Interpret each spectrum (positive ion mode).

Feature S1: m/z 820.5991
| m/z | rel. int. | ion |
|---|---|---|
| 177.112 | 80 | C8H17O4+ |
| 133.086 | 344 | C6H13O3+ |
| 117.091 | 71 | C6H13O2+ |
| 99.117 | 35 |  |
| 89.060 | 999 | C4H9O2+ |
| 87.045 | 140 | C4H7O2+ |
| 85.102 | 173 | C6H13+ |
| 73.065 | 109 | C4H9O+ |
| 71.086 | 274 | C5H11+ |
| 57.071 | 306 | C4H9+ |
Likely formula C40H82O15 ([M+NH4]+, ion C40H86NO15+). Confidence 0.88. RT 10.3 min.
Structure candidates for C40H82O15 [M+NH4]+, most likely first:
  CCCCCCCCCCCCOCCOCCOCCOCCOCCOCCOCCOCCOCCOCCOCCOCCOCCOCCO, p=0.42
  something else, p=0.58

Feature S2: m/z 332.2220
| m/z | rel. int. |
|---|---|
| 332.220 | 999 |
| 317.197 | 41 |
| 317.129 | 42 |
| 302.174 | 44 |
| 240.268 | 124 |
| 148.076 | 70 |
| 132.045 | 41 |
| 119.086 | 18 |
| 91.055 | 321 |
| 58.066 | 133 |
Low-mass fragments fit 148.076 C9H10NO+, 119.086 C9H11+, 91.055 C7H7+. RT 9.9 min.

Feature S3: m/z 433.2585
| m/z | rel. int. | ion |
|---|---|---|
| 387.253 | 365 |  |
| 355.227 | 362 |  |
| 341.247 | 444 |  |
| 337.216 | 215 | C23H29O2+ |
| 327.232 | 999 |  |
| 309.221 | 421 |  |
| 281.226 | 428 | C21H29+ |
| 173.132 | 215 | C13H17+ |
| 147.117 | 249 | C11H15+ |
| 121.101 | 209 | C9H13+ |
Likely formula C25H36O6 ([M+H]+, ion C25H37O6+). Confidence 0.80. RT 9.8 min.

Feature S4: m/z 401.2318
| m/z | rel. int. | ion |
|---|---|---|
| 355.227 | 558 |  |
| 327.232 | 999 |  |
| 309.221 | 489 |  |
| 281.226 | 414 | C21H29+ |
| 175.148 | 220 | C13H19+ |
| 173.133 | 286 | C13H17+ |
| 159.117 | 231 | C12H15+ |
| 147.117 | 325 | C11H15+ |
| 121.101 | 472 | C9H13+ |
| 107.086 | 212 | C8H11+ |
Ion formula C24H33O5+; adduct and structure open. Confidence 1.00. RT 10.0 min.
Structure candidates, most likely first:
  CC(C)C1=CC23CCC4C(C)(C(=O)O)CCCC4(C)C2CC1C1C(=O)OC(=O)C13 as [M+H]+, p=0.10
  CC(C)C1=CC23CCC4C(C)(C(=O)O)CCCC4(C)C2CC1C(C(=O)O)C3C(=O)O as [M+H-H2O]+, p=0.09
  something else, p=0.81

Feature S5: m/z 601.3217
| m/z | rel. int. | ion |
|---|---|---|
| 601.313 | 109 |  |
| 255.159 | 119 | C14H23O4+ |
| 201.112 | 928 | C10H17O4+ |
| 183.102 | 446 | C10H15O3+ |
| 147.065 | 399 | C6H11O4+ |
| 129.055 | 999 | C6H9O3+ |
| 111.044 | 893 | C6H7O2+ |
| 101.060 | 456 | C5H9O2+ |
| 83.050 | 97 | C5H7O+ |
| 55.055 | 368 | C4H7+ |
[M+H]+ of C30H48O12, probably (AA-BD)3 cyclic, O=C1CCCCC(=O)OCCCCOC(=O)CCCCC(=O)OCCCCOC(=O)CCCCC(=O)OCCCCO1. Class: Carboxylic acids and derivatives. Confidence 0.80. RT 10.0 min.
Structure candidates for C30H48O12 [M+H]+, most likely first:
  (AA-BD)3 cyclic, O=C1CCCCC(=O)OCCCCOC(=O)CCCCC(=O)OCCCCOC(=O)CCCCC(=O)OCCCCO1, p=0.80
  something else, p=0.20

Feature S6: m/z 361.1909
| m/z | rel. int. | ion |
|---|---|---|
| 361.191 | 999 | C23H25N2O2+ (precursor) |
| 332.151 | 103 |  |
| 317.128 | 104 | C20H17N2O2+ |
| 218.142 | 29 |  |
| 212.071 | 992 | C13H10NO2+ |
| 176.107 | 350 | C11H14NO+ |
| 148.076 | 73 | C9H10NO+ |
| 92.058 | 30 |  |
| 91.055 | 84 | C7H7+ |
| 58.066 | 34 |  |
Likely formula C23H24N2O2 ([M+H]+, ion C23H25N2O2+). Confidence 0.86. RT 9.9 min.

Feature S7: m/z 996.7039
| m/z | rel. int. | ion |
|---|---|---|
| 177.112 | 66 | C8H17O4+ |
| 133.086 | 271 | C6H13O3+ |
| 117.092 | 76 | C6H13O2+ |
| 89.060 | 999 | C4H9O2+ |
| 87.044 | 181 | C4H7O2+ |
| 85.102 | 144 | C6H13+ |
| 74.097 | 165 |  |
| 73.065 | 88 | C4H9O+ |
| 71.086 | 232 | C5H11+ |
| 69.071 | 33 |  |
Likely formula C48H98O19 ([M+NH4]+, ion C48H102NO19+). Confidence 0.77. RT 10.3 min.
Structure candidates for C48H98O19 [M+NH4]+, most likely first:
  CCCCCCCCCCCCOCCOCCOCCOCCOCCOCCOCCOCCOCCOCCOCCOCCOCCOCCOCCOCCOCCOCCO, p=0.30
  something else, p=0.70

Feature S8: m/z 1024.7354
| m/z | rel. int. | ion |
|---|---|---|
| 177.112 | 83 | C8H17O4+ |
| 133.086 | 352 | C6H13O3+ |
| 117.091 | 88 | C6H13O2+ |
| 97.102 | 41 | C7H13+ |
| 89.060 | 999 | C4H9O2+ |
| 87.045 | 199 | C4H7O2+ |
| 85.102 | 177 | C6H13+ |
| 83.086 | 42 | C6H11+ |
| 73.065 | 96 | C4H9O+ |
| 71.086 | 222 | C5H11+ |
Tentatively CCCCCCCCCCCCCCOCCOCCOCCOCCOCCOCCOCCOCCOCCOCCOCCOCCOCCOCCOCCOCCOCCOCCO or a related isomer (C50H102O19, [M+NH4]+). Confidence 0.51. RT 10.7 min.
Structure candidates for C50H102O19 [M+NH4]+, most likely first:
  CCCCCCCCCCCCCCOCCOCCOCCOCCOCCOCCOCCOCCOCCOCCOCCOCCOCCOCCOCCOCCOCCOCCO, p=0.33
  something else, p=0.67

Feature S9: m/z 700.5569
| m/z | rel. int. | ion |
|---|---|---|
| 133.086 | 212 | C6H13O3+ |
| 117.091 | 209 | C6H13O2+ |
| 99.117 | 206 | C7H15+ |
| 89.060 | 510 | C4H9O2+ |
| 87.045 | 139 | C4H7O2+ |
| 85.102 | 989 | C6H13+ |
| 73.065 | 132 | C4H9O+ |
| 71.086 | 947 | C5H11+ |
| 59.050 | 258 | C3H7O+ |
| 57.071 | 999 | C4H9+ |
Likely formula C36H74O11 ([M+NH4]+, ion C36H78NO11+). Class: Organooxygen compounds. Confidence 0.96. RT 10.8 min.
Structure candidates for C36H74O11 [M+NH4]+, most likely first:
  CCCCCCCCCCCCOCC(C)OCC(C)OCC(C)OCC(C)OCCOCCOCCOCCOCCOCCO, p=0.30
  something else, p=0.70

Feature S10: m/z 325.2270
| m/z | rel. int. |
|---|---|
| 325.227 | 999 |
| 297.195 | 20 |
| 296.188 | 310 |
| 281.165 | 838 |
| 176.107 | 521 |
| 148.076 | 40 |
Ion formula C21H29N2O+; adduct and structure open. RT 10.1 min.

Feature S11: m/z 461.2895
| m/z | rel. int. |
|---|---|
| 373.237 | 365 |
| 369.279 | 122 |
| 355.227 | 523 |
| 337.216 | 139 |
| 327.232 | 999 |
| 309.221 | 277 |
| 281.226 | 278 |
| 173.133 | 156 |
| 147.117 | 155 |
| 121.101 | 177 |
Ion formula C27H41O6+; adduct and structure open. RT 10.3 min.

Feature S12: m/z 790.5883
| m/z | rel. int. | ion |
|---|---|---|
| 177.112 | 96 | C8H17O4+ |
| 133.086 | 421 | C6H13O3+ |
| 131.070 | 34 |  |
| 89.060 | 999 | C4H9O2+ |
| 87.045 | 125 | C4H7O2+ |
| 85.102 | 21 |  |
| 74.097 | 40 |  |
| 73.065 | 26 |  |
| 71.086 | 27 |  |
| 57.071 | 32 |  |
Best ion formula, uncertain: C39H84NO14+. Confidence 0.58. RT 10.5 min.
Structure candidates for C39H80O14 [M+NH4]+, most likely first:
  CCCCCCCCCCCCCOCCOCCOCCOCCOCCOCCOCCOCCOCCOCCOCCOCCOCCO, p=0.47
  something else, p=0.53

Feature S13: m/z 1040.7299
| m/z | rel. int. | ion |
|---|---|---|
| 633.642 | 52 |  |
| 303.320 | 148 |  |
| 177.112 | 53 | C8H17O4+ |
| 133.086 | 405 | C6H13O3+ |
| 131.070 | 66 | C6H11O3+ |
| 117.091 | 84 | C6H13O2+ |
| 89.060 | 999 | C4H9O2+ |
| 87.044 | 177 | C4H7O2+ |
| 85.102 | 128 | C6H13+ |
| 73.065 | 120 | C4H9O+ |
Best ion formula, uncertain: C50H106NO20+. Confidence 0.65. RT 10.3 min.
Structure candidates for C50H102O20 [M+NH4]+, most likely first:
  CCCCCCCCCCCCOCCOCCOCCOCCOCCOCCOCCOCCOCCOCCOCCOCCOCCOCCOCCOCCOCCOCCOCCO, p=0.52
  something else, p=0.48

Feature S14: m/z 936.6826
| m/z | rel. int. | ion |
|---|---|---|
| 177.112 | 84 | C8H17O4+ |
| 133.086 | 363 | C6H13O3+ |
| 117.091 | 88 | C6H13O2+ |
| 97.102 | 39 |  |
| 89.060 | 999 | C4H9O2+ |
| 87.045 | 160 | C4H7O2+ |
| 85.102 | 188 | C6H13+ |
| 83.086 | 38 |  |
| 73.065 | 124 | C4H9O+ |
| 71.086 | 269 | C5H11+ |
Tentatively CCCCCCCCCCCCCCOCCOCCOCCOCCOCCOCCOCCOCCOCCOCCOCCOCCOCCOCCOCCOCCO or a related isomer (C46H94O17, [M+NH4]+). Class: Organooxygen compounds. Confidence 0.52. RT 10.8 min.
Structure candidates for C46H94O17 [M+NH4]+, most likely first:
  CCCCCCCCCCCCCCOCCOCCOCCOCCOCCOCCOCCOCCOCCOCCOCCOCCOCCOCCOCCOCCO, p=0.41
  something else, p=0.59

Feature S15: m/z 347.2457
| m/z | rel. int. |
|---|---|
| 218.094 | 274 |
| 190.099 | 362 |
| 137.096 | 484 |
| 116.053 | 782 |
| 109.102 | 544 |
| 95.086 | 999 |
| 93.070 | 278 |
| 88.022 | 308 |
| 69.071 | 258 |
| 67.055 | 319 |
Low-mass fragments fit 137.096 C9H13O+, 109.102 C8H13+, 95.086 C7H11+, 93.070 C7H9+. RT 10.1 min.

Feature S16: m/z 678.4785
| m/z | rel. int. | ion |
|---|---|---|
| 291.232 | 204 | C19H31O2+ |
| 247.206 | 215 | C17H27O+ |
| 177.112 | 115 | C8H17O4+ |
| 133.086 | 473 | C6H13O3+ |
| 121.065 | 179 | C8H9O+ |
| 89.060 | 999 | C4H9O2+ |
| 87.045 | 162 | C4H7O2+ |
| 85.102 | 230 | C6H13+ |
| 71.086 | 365 | C5H11+ |
| 57.071 | 190 | C4H9+ |
Tentatively CCCCCCCCCc1ccc(OCCOCCOCCOCCOCCOCCOCCOCCOCCOCCO)cc1 or a related isomer (C35H64O11, [M+NH4]+). Confidence 0.52. RT 10.3 min.
Structure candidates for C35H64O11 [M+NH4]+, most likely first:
  CCCCCCCCCc1ccc(OCCOCCOCCOCCOCCOCCOCCOCCOCCOCCO)cc1, p=0.17
  CCCCCCC(C)(C)c1ccc(OCCOCCOCCOCCOCCOCCOCCOCCOCCOCCO)cc1, p=0.14
  CC(C)CC(C)CC(C)c1ccc(OCCOCCOCCOCCOCCOCCOCCOCCOCCOCCO)cc1, p=0.06
  something else, p=0.63

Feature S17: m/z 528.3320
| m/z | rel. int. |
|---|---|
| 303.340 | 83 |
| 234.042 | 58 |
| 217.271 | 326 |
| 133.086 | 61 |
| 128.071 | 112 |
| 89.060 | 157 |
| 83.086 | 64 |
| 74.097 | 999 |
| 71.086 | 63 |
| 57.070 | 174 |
Low-mass fragments fit 133.086 C6H13O3+, 128.071 C6H10NO2+, 89.060 C4H9O2+, 83.086 C6H11+, 74.097 C4H12N+, 71.086 C5H11+, 57.070 C4H9+. RT 10.7 min.

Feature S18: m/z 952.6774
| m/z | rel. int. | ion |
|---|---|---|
| 177.112 | 74 | C8H17O4+ |
| 133.086 | 343 | C6H13O3+ |
| 117.091 | 81 | C6H13O2+ |
| 99.117 | 26 |  |
| 97.101 | 26 |  |
| 89.060 | 999 | C4H9O2+ |
| 87.045 | 173 | C4H7O2+ |
| 85.102 | 165 | C6H13+ |
| 73.065 | 113 | C4H9O+ |
| 71.086 | 249 | C5H11+ |
Tentatively CCCCCCCCCCCCOCCOCCOCCOCCOCCOCCOCCOCCOCCOCCOCCOCCOCCOCCOCCOCCOCCO or a related isomer (C46H94O18, [M+NH4]+). Confidence 0.54. RT 10.3 min.
Structure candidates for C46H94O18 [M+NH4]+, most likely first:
  CCCCCCCCCCCCOCCOCCOCCOCCOCCOCCOCCOCCOCCOCCOCCOCCOCCOCCOCCOCCOCCO, p=0.54
  something else, p=0.46

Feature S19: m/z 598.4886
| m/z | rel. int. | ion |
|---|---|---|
| 177.112 | 99 |  |
| 131.107 | 100 | C7H15O2+ |
| 99.117 | 202 | C7H15+ |
| 97.102 | 134 | C7H13+ |
| 89.060 | 463 |  |
| 85.102 | 939 | C6H13+ |
| 73.065 | 107 | C4H9O+ |
| 71.086 | 935 | C5H11+ |
| 59.050 | 203 | C3H7O+ |
| 57.071 | 999 | C4H9+ |
Tentatively CCCCCCCCCCCCCCCOCCOCCOCCOCCOCCOCCOCCOCCO or a related isomer (C31H64O9, [M+NH4]+). Class: Organooxygen compounds. Confidence 0.52. RT 10.7 min.
Structure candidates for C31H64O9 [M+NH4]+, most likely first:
  CCCCCCCCCCCCOCC(C)OCC(C)OCC(C)OCCOCCOCCOCCOCCO, p=0.20
  CCCCCCCCCCCCCCCOCCOCCOCCOCCOCCOCCOCCOCCO, p=0.12
  CCCCCCCCCCCCCOCC(C)OCC(C)OCCOCCOCCOCCOCCOCCO, p=0.06
  something else, p=0.62

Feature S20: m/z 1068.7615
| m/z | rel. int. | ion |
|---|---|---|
| 217.226 | 105 |  |
| 177.112 | 106 | C8H17O4+ |
| 133.086 | 313 | C6H13O3+ |
| 131.070 | 35 |  |
| 130.086 | 33 |  |
| 117.091 | 94 | C6H13O2+ |
| 89.060 | 999 | C4H9O2+ |
| 87.045 | 212 | C4H7O2+ |
| 85.102 | 174 | C6H13+ |
| 83.086 | 29 |  |
Tentatively CCCCCCCCCCCCCCOCCOCCOCCOCCOCCOCCOCCOCCOCCOCCOCCOCCOCCOCCOCCOCCOCCOCCOCCO or a related isomer (C52H106O20, [M+NH4]+). Confidence 0.51. RT 10.7 min.
Structure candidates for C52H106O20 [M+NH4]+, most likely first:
  CCCCCCCCCCCCCCOCCOCCOCCOCCOCCOCCOCCOCCOCCOCCOCCOCCOCCOCCOCCOCCOCCOCCOCCO, p=0.34
  something else, p=0.66

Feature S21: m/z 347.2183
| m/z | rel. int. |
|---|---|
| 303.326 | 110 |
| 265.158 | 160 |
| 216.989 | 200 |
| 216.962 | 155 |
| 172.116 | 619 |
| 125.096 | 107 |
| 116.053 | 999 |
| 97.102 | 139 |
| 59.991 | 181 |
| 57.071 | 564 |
Low-mass fragments fit 97.102 C7H13+. RT 10.2 min.

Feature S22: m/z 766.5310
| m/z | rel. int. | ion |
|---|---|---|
| 291.232 | 183 | C19H31O2+ |
| 247.206 | 208 | C17H27O+ |
| 147.081 | 100 | C10H11O+ |
| 133.086 | 478 | C6H13O3+ |
| 121.065 | 131 | C8H9O+ |
| 89.060 | 999 | C4H9O2+ |
| 87.045 | 239 | C4H7O2+ |
| 85.102 | 244 | C6H13+ |
| 71.086 | 419 | C5H11+ |
| 57.071 | 197 | C4H9+ |
Tentatively CCCCCCCCCc1ccc(OCCOCCOCCOCCOCCOCCOCCOCCOCCOCCOCCOCCO)cc1 or a related isomer (C39H72O13, [M+NH4]+). Confidence 0.52. RT 10.2 min.
Structure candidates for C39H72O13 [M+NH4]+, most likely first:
  CCCCCCCCCc1ccc(OCCOCCOCCOCCOCCOCCOCCOCCOCCOCCOCCOCCO)cc1, p=0.33
  CCCCCCC(C)(C)c1ccc(OCCOCCOCCOCCOCCOCCOCCOCCOCCOCCOCCOCCO)cc1, p=0.04
  something else, p=0.63

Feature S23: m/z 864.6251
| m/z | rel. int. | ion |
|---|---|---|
| 303.313 | 102 |  |
| 177.113 | 51 | C8H17O4+ |
| 133.086 | 295 | C6H13O3+ |
| 117.091 | 61 | C6H13O2+ |
| 89.060 | 999 | C4H9O2+ |
| 87.044 | 149 | C4H7O2+ |
| 85.102 | 218 | C6H13+ |
| 74.097 | 114 |  |
| 73.065 | 102 | C4H9O+ |
| 71.086 | 190 | C5H11+ |
Likely formula C42H86O16 ([M+NH4]+, ion C42H90NO16+). Class: Organooxygen compounds. Confidence 0.88. RT 10.3 min.
Structure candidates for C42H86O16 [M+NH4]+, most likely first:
  CCCCCCCCCCCCOCCOCCOCCOCCOCCOCCOCCOCCOCCOCCOCCOCCOCCOCCOCCO, p=0.30
  something else, p=0.70

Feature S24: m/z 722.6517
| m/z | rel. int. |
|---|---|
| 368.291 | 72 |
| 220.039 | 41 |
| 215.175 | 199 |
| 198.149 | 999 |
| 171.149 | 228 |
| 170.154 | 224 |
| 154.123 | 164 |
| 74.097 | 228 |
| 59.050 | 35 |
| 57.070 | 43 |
Low-mass fragments fit 171.149 C9H19N2O+, 170.154 C10H20NO+, 154.123 C9H16NO+, 74.097 C4H12N+. Tentative formulas, best first: C45H85N3NaO2+ (score 0.41, explains 63%). RT 10.8 min.

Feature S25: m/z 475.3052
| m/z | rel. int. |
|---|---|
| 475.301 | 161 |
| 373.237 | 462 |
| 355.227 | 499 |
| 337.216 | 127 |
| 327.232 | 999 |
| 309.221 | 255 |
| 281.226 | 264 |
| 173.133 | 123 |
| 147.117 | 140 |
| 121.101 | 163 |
Likely formula C28H42O6 ([M+H]+, ion C28H43O6+). RT 10.4 min.

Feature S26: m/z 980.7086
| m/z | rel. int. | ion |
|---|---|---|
| 177.112 | 85 | C8H17O4+ |
| 133.086 | 340 | C6H13O3+ |
| 117.091 | 90 | C6H13O2+ |
| 97.102 | 38 |  |
| 89.060 | 999 | C4H9O2+ |
| 87.045 | 176 | C4H7O2+ |
| 85.102 | 185 | C6H13+ |
| 83.086 | 35 |  |
| 73.065 | 120 | C4H9O+ |
| 71.086 | 248 | C5H11+ |
Tentatively CCCCCCCCCCCCCCOCCOCCOCCOCCOCCOCCOCCOCCOCCOCCOCCOCCOCCOCCOCCOCCOCCO or a related isomer (C48H98O18, [M+NH4]+). Confidence 0.51. RT 10.8 min.
Structure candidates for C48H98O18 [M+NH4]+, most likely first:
  CCCCCCCCCCCCCCOCCOCCOCCOCCOCCOCCOCCOCCOCCOCCOCCOCCOCCOCCOCCOCCOCCO, p=0.30
  something else, p=0.70

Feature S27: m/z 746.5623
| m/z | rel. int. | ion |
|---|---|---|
| 177.112 | 109 | C8H17O4+ |
| 133.086 | 456 | C6H13O3+ |
| 131.071 | 28 |  |
| 130.087 | 21 |  |
| 89.060 | 999 | C4H9O2+ |
| 87.045 | 101 | C4H7O2+ |
| 74.097 | 21 |  |
| 73.065 | 24 |  |
| 71.086 | 18 |  |
| 57.071 | 25 |  |
Likely formula C37H76O13 ([M+NH4]+, ion C37H80NO13+). Class: Organooxygen compounds. Confidence 0.89. RT 10.5 min.
Structure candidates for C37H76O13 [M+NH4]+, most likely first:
  CCCCCCCCCCCCCOCCOCCOCCOCCOCCOCCOCCOCCOCCOCCOCCOCCO, p=0.46
  CC(C)CCCCCCCCCCOCCOCCOCCOCCOCCOCCOCCOCCOCCOCCOCCOCCO, p=0.04
  something else, p=0.50

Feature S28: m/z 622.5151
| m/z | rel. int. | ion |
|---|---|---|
| 323.233 | 60 | C18H31N2O3+ |
| 185.160 | 71 |  |
| 184.166 | 178 |  |
| 183.162 | 350 |  |
| 171.149 | 540 | C9H19N2O+ |
| 154.123 | 606 | C9H16NO+ |
| 109.101 | 58 | C8H13+ |
| 75.100 | 124 |  |
| 74.097 | 999 | C4H12N+ |
| 57.071 | 53 | C4H9+ |
Likely formula C36H67N3O5 ([M+H]+, ion C36H68N3O5+). Another ion of the same compound would help confirm this. Confidence 0.82. RT 10.6 min.

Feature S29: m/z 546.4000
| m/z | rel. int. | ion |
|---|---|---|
| 291.232 | 208 | C19H31O2+ |
| 247.205 | 204 |  |
| 165.091 | 183 | C10H13O2+ |
| 147.080 | 119 | C10H11O+ |
| 133.086 | 480 |  |
| 121.065 | 338 | C8H9O+ |
| 89.060 | 999 |  |
| 85.102 | 221 | C6H13+ |
| 71.086 | 437 | C5H11+ |
| 57.071 | 193 | C4H9+ |
[M+NH4]+ of C29H52O8; best candidate, uncertain: CCCCCCCCCc1ccc(OCCOCCOCCOCCOCCOCCOCCO)cc1. Class: Phenol ethers. Confidence 0.54. RT 10.3 min.
Structure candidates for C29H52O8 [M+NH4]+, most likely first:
  CCCCCCCCCc1ccc(OCCOCCOCCOCCOCCOCCOCCO)cc1, p=0.54
  CCCCCCC(C)(C)c1ccc(OCCOCCOCCOCCOCCOCCOCCO)cc1, p=0.09
  CCC(C)CCC(CC)c1ccc(OCCOCCOCCOCCOCCOCCOCCO)cc1, p=0.04
  something else, p=0.33

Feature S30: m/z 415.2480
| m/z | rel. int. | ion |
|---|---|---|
| 341.247 | 387 | C23H33O2+ |
| 327.232 | 999 |  |
| 309.222 | 418 | C22H29O+ |
| 281.226 | 680 | C21H29+ |
| 173.133 | 407 | C13H17+ |
| 159.117 | 321 | C12H15+ |
| 147.117 | 504 | C11H15+ |
| 133.101 | 311 | C10H13+ |
| 121.101 | 438 | C9H13+ |
| 107.086 | 313 | C8H11+ |
Ion formula C25H35O5+; adduct and structure open. Confidence 1.00. RT 9.8 min.

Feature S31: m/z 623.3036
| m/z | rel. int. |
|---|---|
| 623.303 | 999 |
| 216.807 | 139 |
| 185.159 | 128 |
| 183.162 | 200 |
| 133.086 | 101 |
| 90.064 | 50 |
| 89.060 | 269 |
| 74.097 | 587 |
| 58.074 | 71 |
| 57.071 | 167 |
Ion formula C30H48NaO12+; adduct and structure open. Another ion of the same compound would help confirm this. RT 10.0 min.

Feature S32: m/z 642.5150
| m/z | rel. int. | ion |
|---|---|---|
| 133.086 | 216 | C6H13O3+ |
| 117.091 | 200 | C6H13O2+ |
| 99.117 | 219 | C7H15+ |
| 97.102 | 130 | C7H13+ |
| 89.060 | 546 | C4H9O2+ |
| 85.102 | 968 | C6H13+ |
| 73.065 | 152 | C4H9O+ |
| 71.086 | 962 | C5H11+ |
| 59.050 | 175 | C3H7O+ |
| 57.071 | 999 | C4H9+ |
Likely formula C33H68O10 ([M+NH4]+, ion C33H72NO10+). Class: Organooxygen compounds. Confidence 0.97. RT 10.7 min.
Structure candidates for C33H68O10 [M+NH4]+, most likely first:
  CCCCCCCCCCCCOCC(C)OCC(C)OCC(C)OCCOCCOCCOCCOCCOCCO, p=0.15
  CCCCCCCCCCCCCOCC(C)OCC(C)OCCOCCOCCOCCOCCOCCOCCO, p=0.06
  something else, p=0.79

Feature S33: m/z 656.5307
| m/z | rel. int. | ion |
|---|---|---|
| 133.086 | 115 |  |
| 99.117 | 192 | C7H15+ |
| 97.102 | 118 | C7H13+ |
| 89.060 | 610 |  |
| 87.045 | 112 | C4H7O2+ |
| 85.102 | 865 | C6H13+ |
| 73.065 | 132 | C4H9O+ |
| 71.086 | 891 | C5H11+ |
| 59.050 | 205 | C3H7O+ |
| 57.071 | 999 | C4H9+ |
Tentatively CCCCCCCCCCCCCCCCOCCOCCOCCOCCOCCOCCOCCOCCOCCO or a related isomer (C34H70O10, [M+NH4]+). Class: Organooxygen compounds. Confidence 0.69. RT 10.9 min.
Structure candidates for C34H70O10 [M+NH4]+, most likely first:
  CCCCCCCCCCCCCCCCOCCOCCOCCOCCOCCOCCOCCOCCOCCO, p=0.69
  something else, p=0.31

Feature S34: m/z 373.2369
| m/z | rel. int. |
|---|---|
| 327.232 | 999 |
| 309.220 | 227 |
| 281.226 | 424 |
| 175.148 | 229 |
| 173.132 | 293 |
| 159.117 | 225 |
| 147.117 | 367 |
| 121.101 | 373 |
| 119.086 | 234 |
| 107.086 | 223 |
Mass differences fit CH2O2 to 327.232. Low-mass fragments fit 173.132 C13H17+, 159.117 C12H15+, 147.117 C11H15+, 121.101 C9H13+, 119.086 C9H11+, 107.086 C8H11+. RT 10.0 min.

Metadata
Source given for the study: environmental samples
Instrument: Q Exactive HF
Preparation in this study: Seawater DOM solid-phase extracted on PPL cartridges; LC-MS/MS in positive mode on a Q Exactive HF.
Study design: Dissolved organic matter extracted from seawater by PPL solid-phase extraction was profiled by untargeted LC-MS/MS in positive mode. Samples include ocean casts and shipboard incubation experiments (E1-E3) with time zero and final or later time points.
Sample: method: LC-MS/MS positive mode, Q Exactive HF; setting: incubation experiment E3; material: seawater dissolved organic matter; extract: PPL solid-phase extraction
Title: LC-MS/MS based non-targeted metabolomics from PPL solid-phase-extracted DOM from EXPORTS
